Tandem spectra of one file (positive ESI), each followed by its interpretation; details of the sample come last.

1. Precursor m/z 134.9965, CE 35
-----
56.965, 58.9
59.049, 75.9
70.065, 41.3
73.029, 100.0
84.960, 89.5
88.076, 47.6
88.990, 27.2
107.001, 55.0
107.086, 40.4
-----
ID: Reads as metal adduct ion. A better scan would help confirm this. The spectrum may be mixed. Observed at 585 s.

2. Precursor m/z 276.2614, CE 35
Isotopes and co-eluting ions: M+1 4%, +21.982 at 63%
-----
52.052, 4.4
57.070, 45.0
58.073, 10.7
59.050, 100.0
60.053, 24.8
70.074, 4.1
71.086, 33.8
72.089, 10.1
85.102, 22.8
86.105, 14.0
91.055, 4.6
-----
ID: Likely formula C16H34O3 ([M+H]+, ion C16H35O3+). What was isolated is the M+1 isotope of that ion. Observed at 580 s.

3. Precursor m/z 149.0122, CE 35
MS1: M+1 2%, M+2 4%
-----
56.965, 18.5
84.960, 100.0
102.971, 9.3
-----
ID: Reads as calcium adduct ion (CaC3H9O4+). Observed at 586 s.

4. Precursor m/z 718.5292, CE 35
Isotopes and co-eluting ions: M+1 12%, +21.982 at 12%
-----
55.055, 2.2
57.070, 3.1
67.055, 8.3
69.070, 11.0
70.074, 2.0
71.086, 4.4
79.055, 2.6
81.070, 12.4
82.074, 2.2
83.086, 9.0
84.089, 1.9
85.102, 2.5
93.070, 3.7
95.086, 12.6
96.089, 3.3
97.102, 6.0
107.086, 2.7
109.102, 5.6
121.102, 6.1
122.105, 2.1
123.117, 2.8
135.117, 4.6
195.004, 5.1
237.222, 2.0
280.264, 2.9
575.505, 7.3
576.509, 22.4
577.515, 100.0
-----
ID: By mass alone: 121.102 C9H13+, 109.102 C8H13+, 97.102 C7H13+, 95.086 C7H11+, 83.086 C6H11+, 81.070 C6H9+, 69.070 C5H9+, 67.055 C5H7+. Observed at 583 s.

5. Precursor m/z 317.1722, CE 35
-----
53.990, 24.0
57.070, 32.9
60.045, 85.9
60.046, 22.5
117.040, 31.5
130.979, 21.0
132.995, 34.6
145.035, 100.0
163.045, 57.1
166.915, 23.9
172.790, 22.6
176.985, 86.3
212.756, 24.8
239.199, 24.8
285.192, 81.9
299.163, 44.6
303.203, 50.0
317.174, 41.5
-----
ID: Tentative composition C17H26NaO4+. Another ion of the same compound would help confirm this. Much of the strong signal is not assigned to this ion. The spectrum may be mixed. Observed at 580 s.

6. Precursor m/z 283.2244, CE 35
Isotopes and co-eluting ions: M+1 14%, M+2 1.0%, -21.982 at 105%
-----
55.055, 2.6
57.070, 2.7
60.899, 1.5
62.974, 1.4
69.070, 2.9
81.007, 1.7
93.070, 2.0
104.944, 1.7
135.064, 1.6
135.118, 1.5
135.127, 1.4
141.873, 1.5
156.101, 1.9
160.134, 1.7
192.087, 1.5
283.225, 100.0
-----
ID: Composition C15H32NaO3+; not identified further. Another ion of the same compound would help confirm this. Observed at 585 s.

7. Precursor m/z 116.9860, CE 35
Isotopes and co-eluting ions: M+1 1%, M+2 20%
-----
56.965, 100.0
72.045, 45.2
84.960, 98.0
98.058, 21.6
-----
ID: Reads as inorganic or metal-containing ion. A better scan would help confirm this. Observed at 582 s.

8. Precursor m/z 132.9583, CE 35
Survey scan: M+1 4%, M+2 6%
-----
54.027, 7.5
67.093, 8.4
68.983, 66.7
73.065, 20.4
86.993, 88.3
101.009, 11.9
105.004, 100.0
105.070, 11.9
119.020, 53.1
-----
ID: No annotation. Observed at 576 s.

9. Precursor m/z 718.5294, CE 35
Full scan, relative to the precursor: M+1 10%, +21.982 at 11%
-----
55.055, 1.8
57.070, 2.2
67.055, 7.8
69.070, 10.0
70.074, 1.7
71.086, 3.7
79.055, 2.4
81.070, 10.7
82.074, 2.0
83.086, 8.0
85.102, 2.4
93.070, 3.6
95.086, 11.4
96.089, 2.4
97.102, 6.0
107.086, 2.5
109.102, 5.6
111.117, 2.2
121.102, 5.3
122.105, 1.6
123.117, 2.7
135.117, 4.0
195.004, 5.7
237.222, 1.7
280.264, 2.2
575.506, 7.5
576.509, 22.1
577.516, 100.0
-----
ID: By mass alone: 121.102 C9H13+, 109.102 C8H13+, 97.102 C7H13+, 95.086 C7H11+, 83.086 C6H11+, 81.070 C6H9+, 69.070 C5H9+, 67.055 C5H7+. Observed at 588 s.

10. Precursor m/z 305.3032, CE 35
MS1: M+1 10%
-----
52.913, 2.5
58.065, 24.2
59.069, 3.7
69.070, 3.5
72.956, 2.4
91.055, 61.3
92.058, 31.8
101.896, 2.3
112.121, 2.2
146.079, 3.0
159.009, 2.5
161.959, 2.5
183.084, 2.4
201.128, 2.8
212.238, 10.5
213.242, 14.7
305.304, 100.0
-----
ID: Composition C21H38N+; not identified further. What was isolated is the M+1 isotope of that ion. Observed at 583 s.

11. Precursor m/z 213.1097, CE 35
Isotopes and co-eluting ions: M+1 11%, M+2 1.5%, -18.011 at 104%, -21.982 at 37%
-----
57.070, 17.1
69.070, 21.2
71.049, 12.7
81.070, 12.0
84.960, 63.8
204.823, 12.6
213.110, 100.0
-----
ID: By mass alone: 71.049 C4H7O+, 69.070 C5H9+, 57.070 C4H9+. Observed at 583 s.

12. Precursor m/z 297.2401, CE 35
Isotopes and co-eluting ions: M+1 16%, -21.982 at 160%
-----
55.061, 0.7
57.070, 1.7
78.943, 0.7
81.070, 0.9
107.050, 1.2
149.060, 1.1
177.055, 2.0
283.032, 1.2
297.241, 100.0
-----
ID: Composition C16H34NaO3+; not identified further. Another ion of the same compound would help confirm this. Observed at 578 s.

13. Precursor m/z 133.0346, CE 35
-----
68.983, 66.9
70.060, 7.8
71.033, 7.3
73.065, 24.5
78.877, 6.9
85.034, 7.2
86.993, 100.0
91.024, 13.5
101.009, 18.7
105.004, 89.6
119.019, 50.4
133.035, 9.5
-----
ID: Reads as magnesium adduct ion (MgC3H9O4+). The spectrum may be mixed. Observed at 580 s.

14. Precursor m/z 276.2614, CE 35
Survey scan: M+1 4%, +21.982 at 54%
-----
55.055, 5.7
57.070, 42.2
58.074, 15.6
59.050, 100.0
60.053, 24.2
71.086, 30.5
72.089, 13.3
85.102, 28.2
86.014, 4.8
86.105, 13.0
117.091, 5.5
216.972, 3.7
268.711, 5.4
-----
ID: Likely formula C16H34O3 ([M+H]+, ion C16H35O3+). What was isolated is the M+1 isotope of that ion. Observed at 585 s.

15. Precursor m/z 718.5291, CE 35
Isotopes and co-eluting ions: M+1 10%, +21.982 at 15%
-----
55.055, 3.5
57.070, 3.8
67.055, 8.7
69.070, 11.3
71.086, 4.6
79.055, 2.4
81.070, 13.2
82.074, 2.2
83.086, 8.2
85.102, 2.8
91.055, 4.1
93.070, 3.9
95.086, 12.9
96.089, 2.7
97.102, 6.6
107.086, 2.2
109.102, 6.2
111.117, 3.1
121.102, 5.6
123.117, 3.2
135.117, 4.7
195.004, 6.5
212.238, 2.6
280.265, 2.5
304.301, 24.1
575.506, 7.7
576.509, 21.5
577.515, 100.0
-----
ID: By mass alone: 121.102 C9H13+, 109.102 C8H13+, 97.102 C7H13+, 95.086 C7H11+, 83.086 C6H11+, 81.070 C6H9+, 69.070 C5H9+, 67.055 C5H7+. Observed at 578 s.

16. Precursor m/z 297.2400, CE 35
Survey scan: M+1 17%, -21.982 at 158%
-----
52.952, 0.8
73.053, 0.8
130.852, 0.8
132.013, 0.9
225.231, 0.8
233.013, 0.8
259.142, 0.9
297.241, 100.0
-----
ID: Composition C16H34NaO3+; not identified further. Another ion of the same compound would help confirm this. Observed at 583 s.

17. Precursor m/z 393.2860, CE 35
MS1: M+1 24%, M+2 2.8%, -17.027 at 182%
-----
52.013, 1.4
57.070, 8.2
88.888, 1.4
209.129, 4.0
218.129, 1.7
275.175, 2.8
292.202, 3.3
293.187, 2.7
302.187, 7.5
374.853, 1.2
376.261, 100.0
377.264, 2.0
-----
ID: Tentatively CC(C)(C)C(=O)Nc1cc(NC(=O)C(C)(C)C)cc(NC(=O)C(C)(C)C)c1 (C21H33N3O3, [M+NH4]+). Likely class: Benzene and substituted derivatives. Observed at 579 s.
Possible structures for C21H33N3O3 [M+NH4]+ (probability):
- CC(C)(C)C(=O)Nc1cc(NC(=O)C(C)(C)C)cc(NC(=O)C(C)(C)C)c1, p=0.61
- other, p=0.39
Peaks:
- 57.070: C4H9+
- 209.129: C11H17N2O2+
- 376.261: C21H34N3O3+ (NH3 lost)

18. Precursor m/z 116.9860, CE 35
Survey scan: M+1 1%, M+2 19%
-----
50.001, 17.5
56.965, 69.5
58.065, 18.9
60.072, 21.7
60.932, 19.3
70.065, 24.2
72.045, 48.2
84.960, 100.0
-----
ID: Reads as inorganic or metal-containing ion. A better scan would help confirm this. Observed at 586 s.

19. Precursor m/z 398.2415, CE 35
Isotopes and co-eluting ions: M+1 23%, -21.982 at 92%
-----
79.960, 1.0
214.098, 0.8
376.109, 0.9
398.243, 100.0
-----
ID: Composition C21H33N3NaO3+; not identified further. Another ion of the same compound would help confirm this. Observed at 583 s.

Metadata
Source: Vibrio cholerae
Instrument: Thermo Fusion Orbitrap
Method: rp pos
Strain: N16961 background
Material: bacterial cells
Run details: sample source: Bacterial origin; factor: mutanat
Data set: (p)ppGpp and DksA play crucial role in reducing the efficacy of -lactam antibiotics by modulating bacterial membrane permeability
